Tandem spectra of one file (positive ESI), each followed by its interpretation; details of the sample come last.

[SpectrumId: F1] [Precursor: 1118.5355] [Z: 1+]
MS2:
647.3423=257 <C35H51O11+>;
475.2691=461 <C27H39O7+>;
331.1907=395 <C20H27O4+>;
325.1115=295 <C12H21O10+>;
163.0598=206 <C6H11O5+>;
145.0492=398;
113.0598=1000 <C6H9O2+>;
97.0651=643 <C6H9O+>;
95.0496=332 <C6H7O+>;
85.0289=253 <C4H5O2+>
Result: Ion formula probably C53H84NO24+. Eluted at 6.5 min.

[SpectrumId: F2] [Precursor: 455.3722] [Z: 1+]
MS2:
455.3725=1000 <C27H51O5+ (precursor)>;
399.3460=301 <C24H47O4+>;
363.3250=300 <C24H43O2+>;
109.1013=156 <C8H13+>;
97.1015=175 <C7H13+>;
95.0858=228 <C7H11+>;
83.0860=169 <C6H11+>;
81.0703=196 <C6H9+>;
71.0861=164 <C5H11+>;
57.0706=198 <C4H9+>
Result: Ion formula probably C27H51O5+. This scan alone may not settle the call. Eluted at 8.3 min.

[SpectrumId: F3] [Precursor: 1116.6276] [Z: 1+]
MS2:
745.6477=68 <C51H85O3+>;
477.2850=63 <C27H41O7+>;
352.1954=171 <C15H30NO8+>;
347.2208=282 <C21H31O4+>;
145.0854=270 <C7H13O3+>;
145.0491=49;
115.0754=50 <C6H11O2+>;
113.0598=1000 <C6H9O2+>;
97.0651=784 <C6H9O+>;
95.0494=319 <C6H7O+>
Result: C56H94NO21+; most likely C56H90O21 as [M+NH4]+. No structure assigned. Class: Steroids and steroid derivatives. Eluted at 7.1 min.
Possible structures for C56H90O21 [M+NH4]+ (probability): CCC1C(OC(C)=O)C(=O)C2C3CC=C4CC(OC5CC(OC)C(OC6CC(OC)C(OC7CC(O)C(OC8CC(OC)C(OC9OC(CO)C(O)C(O)C9O)C(C)O8)C(C)O7)C(C)O6)C(C)O5)CCC4(C)C3CCC12C 0.07 | COC1CC(OC2C(O)CC(OC3CCC4(C)C(CCC5C4CCC4(C)C(C6=CC(=O)OC6)CCC54O)C3)OC2C)OC(C)C1OC1CC(OC)C(OC2CC(OC)C(OC3OC(CO)C(O)C(O)C3O)C(C)O2)C(C)O1 (in silico) 0.06 | none of these 0.87

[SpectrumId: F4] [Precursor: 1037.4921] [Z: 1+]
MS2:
1037.4911=1000 <C50H78NaO21+ (precursor)>;
862.2646=62;
759.3575=72;
745.6842=142;
575.2299=82 <C24H40NaO14+>;
337.1622=117 <C16H26NaO6+>;
337.1280=132 <C17H21O7+>;
223.0551=63;
144.1285=61;
139.0224=56
Result: C50H78NaO21+; most likely C50H78O21 as [M+Na]+. No structure assigned. Another ion of the same compound would help confirm this. Eluted at 6.4 min.

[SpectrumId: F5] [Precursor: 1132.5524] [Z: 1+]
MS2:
647.3425=397 <C35H51O11+>;
475.2684=613 <C27H39O7+>;
331.1896=543 <C20H27O4+>;
325.1120=139 <C12H21O10+>;
313.1794=157 <C20H25O3+>;
145.0857=299 <C7H13O3+>;
145.0496=223;
113.0598=1000 <C6H9O2+>;
97.0651=703 <C6H9O+>;
95.0494=314 <C6H7O+>
Result: Ion formula probably C54H86NO24+. Eluted at 6.7 min.

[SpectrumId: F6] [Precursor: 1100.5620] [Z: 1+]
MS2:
647.3408=68 <C35H51O11+>;
577.9362=52;
475.2694=168 <C27H39O7+>;
331.1895=155 <C20H27O4+>;
313.1790=68 <C20H25O3+>;
145.0860=396 <C7H13O3+>;
145.0495=84;
113.0598=1000 <C6H9O2+>;
97.0651=530 <C6H9O+>;
95.0494=294 <C6H7O+>
Result: C54H86NO22+; most likely C54H82O22 as [M+NH4]+. No structure assigned. Eluted at 6.9 min.
Possible structures for C54H82O22 [M+NH4]+ (probability): CC(=O)CCC(=O)OC1C(O)C(CO)OC(OC2C(C)OC(OC3C(O)CC(OC4C(O)CC(OC5CCC6(C)C(CCC7C6CC(O)C6(C)C(C8=CC(=O)OC8)CCC76O)C5)OC4C)OC3C)CC2OC(C)=O)C1O 0.11 | CC(=O)CCC(=O)OC1C(CO)OC(OC2C(C)OC(OC3C(O)CC(OC4C(O)CC(OC5CCC6(C)C(CCC7C6CC(O)C6(C)C(C8=CC(=O)OC8)CCC76O)C5)OC4C)OC3C)CC2OC(C)=O)C(O)C1O 0.05 | none of these 0.84

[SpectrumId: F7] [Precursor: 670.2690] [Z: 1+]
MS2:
319.1169=54 <C17H19O6+>;
301.1064=37;
235.0959=41 <C13H15O4+>;
211.0960=322 <C11H15O4+>;
205.0853=34;
193.0855=322 <C11H13O3+>;
181.0858=24;
167.0699=1000 <C9H11O3+>;
127.0388=51 <C6H7O3+>;
85.0288=40
Result: Ion formula probably C31H44NO15+. Eluted at 6.2 min.

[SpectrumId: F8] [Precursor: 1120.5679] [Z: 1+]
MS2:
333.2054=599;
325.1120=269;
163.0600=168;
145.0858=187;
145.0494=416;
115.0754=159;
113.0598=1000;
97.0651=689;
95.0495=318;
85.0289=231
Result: Low-mass fragments fit 145.0858 C7H13O3+, 115.0754 C6H11O2+, 113.0598 C6H9O2+, 97.0651 C6H9O+, 95.0495 C6H7O+, 85.0289 C4H5O2+. Formula: undetermined. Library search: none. Eluted at 6.5 min.

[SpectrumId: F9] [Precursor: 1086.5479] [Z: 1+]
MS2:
647.3396=87 <C35H51O11+>;
475.2680=200 <C27H39O7+>;
337.1303=92;
275.1118=127 <C12H19O7+>;
225.1116=95 <C12H17O4+>;
145.0495=104;
131.0702=335 <C6H11O3+>;
113.0599=1000 <C6H9O2+>;
97.0651=918 <C6H9O+>;
95.0493=298 <C6H7O+>
Result: C53H84NO22+; most likely C53H80O22 as [M+NH4]+. No structure assigned. Eluted at 7.0 min.

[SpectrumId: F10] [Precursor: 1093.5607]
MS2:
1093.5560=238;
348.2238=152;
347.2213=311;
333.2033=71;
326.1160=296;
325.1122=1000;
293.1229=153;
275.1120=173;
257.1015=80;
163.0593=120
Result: C52H86NO23+; most likely C52H82O23 as [M+NH4]+. No structure assigned. The selected precursor is its M+1 isotope peak. Eluted at 6.4 min.

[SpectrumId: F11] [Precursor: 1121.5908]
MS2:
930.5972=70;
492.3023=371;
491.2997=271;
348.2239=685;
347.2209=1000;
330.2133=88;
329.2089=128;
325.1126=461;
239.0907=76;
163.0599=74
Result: C54H90NO23+; most likely C54H86O23 as [M+NH4]+. No structure assigned. The selected precursor is its M+1 isotope peak. Eluted at 6.9 min.

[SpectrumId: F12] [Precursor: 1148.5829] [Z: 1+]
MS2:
325.1123=1000 <C12H21O10+>;
275.1120=212 <C12H19O7+>;
163.0599=340 <C6H11O5+>;
145.0857=490 <C7H13O3+>;
145.0493=596;
131.0701=244 <C6H11O3+>;
113.0598=906 <C6H9O2+>;
97.0651=704 <C6H9O+>;
95.0495=496 <C6H7O+>;
85.0288=249 <C4H5O2+>
Result: Ion formula probably C55H90NO24+. Eluted at 6.5 min.
Possible structures for C55H86O24 [M+NH4]+ (probability): Escin, CC=C(C)C(=O)OC1C(OC(C)=O)C2(CO)C(O)CC3(C)C(=CCC4C5(C)CCC(OC6OC(C(=O)O)C(OC7OC(CO)C(O)C(O)C7O)C(O)C6OC6OC(CO)C(O)C(O)C6O)C(C)(CO)C5CCC43C)C2CC1(C)C 0.26 | CC(=O)OCC1OC(OCC2OC(OC(=O)C34CCC(C)(C(=O)O)CC3C3=CCC5C6(C)CCC(OC7OCC(O)C(O)C7OC7OC(C)C(O)C(O)C7O)C(C)(C)C6CCC5(C)C3(C)CC4)C(O)C(O)C2O)C(O)C(O)C1O 0.04 | none of these 0.70

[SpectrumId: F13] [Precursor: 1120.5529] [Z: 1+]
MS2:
333.2054=704 <C20H29O4+>;
325.1113=263 <C12H21O10+>;
163.0596=209 <C6H11O5+>;
145.0857=159 <C7H13O3+>;
145.0493=405;
115.0754=156 <C6H11O2+>;
113.0598=1000 <C6H9O2+>;
97.0651=674 <C6H9O+>;
95.0495=297 <C6H7O+>;
85.0289=286 <C4H5O2+>
Result: C53H86NO24+; most likely C53H82O24 as [M+NH4]+. No structure assigned. Eluted at 6.6 min.

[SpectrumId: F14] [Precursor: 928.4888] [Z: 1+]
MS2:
745.6175=62;
605.3306=138 <C33H49O10+>;
475.2685=295 <C27H39O7+>;
331.1905=252 <C20H27O4+>;
145.0859=247 <C7H13O3+>;
131.0703=66 <C6H11O3+>;
113.0598=1000 <C6H9O2+>;
97.0651=573 <C6H9O+>;
95.0494=303 <C6H7O+>;
69.0342=106 <C4H5O+>
Result: [M+NH4]+ of C46H70O18; a weak lead is COC1CC(OC2CC3=CCC4C(=O)C(c5ccoc5C)CCC4C3(C)CC2O)OC(C)C1OC1CC(O)C(OC2CC(OC)C(OC3OC(CO)C(O)C(O)C3O)C(C)O2)C(C)O1 or something close to it. Class: Organooxygen compounds. Eluted at 6.5 min.
Possible structures for C46H70O18 [M+NH4]+ (probability): COC1CC(OC2CC3=CCC4C(=O)C(c5ccoc5C)CCC4C3(C)CC2O)OC(C)C1OC1CC(O)C(OC2CC(OC)C(OC3OC(CO)C(O)C(O)C3O)C(C)O2)C(C)O1 0.18 | none of these 0.82

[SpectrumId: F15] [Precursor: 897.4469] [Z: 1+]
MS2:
605.3362=135 <C26H53O15+>;
475.2693=229 <C27H39O7+>;
331.1904=169 <C20H27O4+>;
313.1800=176 <C20H25O3+>;
145.0858=101 <C7H13O3+>;
131.0707=214 <C6H11O3+>;
113.0598=1000 <C6H9O2+>;
97.0651=399 <C6H9O+>;
95.0493=249 <C6H7O+>;
69.0341=133 <C4H5O+>
Result: Ion formula probably C45H69O18+. Eluted at 6.4 min.

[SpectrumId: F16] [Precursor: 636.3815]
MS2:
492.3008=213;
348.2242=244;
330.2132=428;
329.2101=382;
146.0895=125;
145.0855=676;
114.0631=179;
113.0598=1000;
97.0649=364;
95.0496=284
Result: C35H55O10+; most likely C35H54O10 as [M+H]+. No structure assigned. The selected precursor is its M+1 isotope peak. Eluted at 7.2 min.

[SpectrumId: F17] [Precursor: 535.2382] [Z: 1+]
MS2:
275.1124=63 <C12H19O7+>;
157.0495=108 <C7H9O4+>;
145.0492=94;
131.0701=480 <C6H11O3+>;
129.0542=60 <C6H9O3+>;
113.0598=603 <C6H9O2+>;
97.0651=1000 <C6H9O+>;
95.0495=315 <C6H7O+>;
79.0547=72 <C6H7+>;
69.0341=138 <C4H5O+>
Result: Ion formula probably C24H39O13+. Eluted at 7.0 min.

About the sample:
Source: Pachypodium succulentum
Instrument: Orbitrap Fusion
Sample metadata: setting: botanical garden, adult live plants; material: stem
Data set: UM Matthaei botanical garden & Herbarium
